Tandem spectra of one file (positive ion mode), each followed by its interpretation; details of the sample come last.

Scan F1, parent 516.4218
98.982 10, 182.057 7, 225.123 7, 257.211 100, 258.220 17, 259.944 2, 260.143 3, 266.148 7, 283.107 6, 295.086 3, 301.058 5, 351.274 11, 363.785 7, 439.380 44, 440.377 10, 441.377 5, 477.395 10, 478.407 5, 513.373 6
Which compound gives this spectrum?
Tentative formulas, best first: C29H58NO6+, score 0.21. Retention 543 s.

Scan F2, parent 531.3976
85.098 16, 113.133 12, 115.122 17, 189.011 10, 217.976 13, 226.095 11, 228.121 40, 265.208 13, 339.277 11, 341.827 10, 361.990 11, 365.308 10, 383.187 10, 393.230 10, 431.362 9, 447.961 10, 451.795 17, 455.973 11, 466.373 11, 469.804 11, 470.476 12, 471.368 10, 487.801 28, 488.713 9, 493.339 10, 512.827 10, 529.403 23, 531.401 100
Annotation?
Low-mass fragments fit 115.122 C6H15N2+, 113.133 C8H17+. Retention 550 s.

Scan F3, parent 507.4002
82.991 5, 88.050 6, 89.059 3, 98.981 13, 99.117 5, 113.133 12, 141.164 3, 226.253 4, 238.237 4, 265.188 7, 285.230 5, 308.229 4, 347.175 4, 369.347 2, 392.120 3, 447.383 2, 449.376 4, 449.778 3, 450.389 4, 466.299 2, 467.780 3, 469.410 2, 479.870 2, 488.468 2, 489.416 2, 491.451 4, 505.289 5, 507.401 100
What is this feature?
Precursor loses C2H4O2 to 447.383. Low-mass fragments fit 141.164 C10H21+, 113.133 C8H17+, 99.117 C7H15+, 89.059 C4H9O2+. Retention 567 s.

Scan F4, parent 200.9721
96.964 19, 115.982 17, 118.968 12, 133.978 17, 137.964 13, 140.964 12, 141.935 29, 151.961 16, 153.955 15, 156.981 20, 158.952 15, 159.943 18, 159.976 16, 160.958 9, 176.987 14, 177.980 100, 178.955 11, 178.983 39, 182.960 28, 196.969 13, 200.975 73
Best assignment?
Precursor loses H2O to 182.960, CO2 to 156.981. Retention 599 s.

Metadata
Mass spectrometer: maXis
Preparation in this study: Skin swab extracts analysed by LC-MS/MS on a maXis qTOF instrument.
Material: Jergens body product (lotion)
Run type: standard
Study: skin swabs
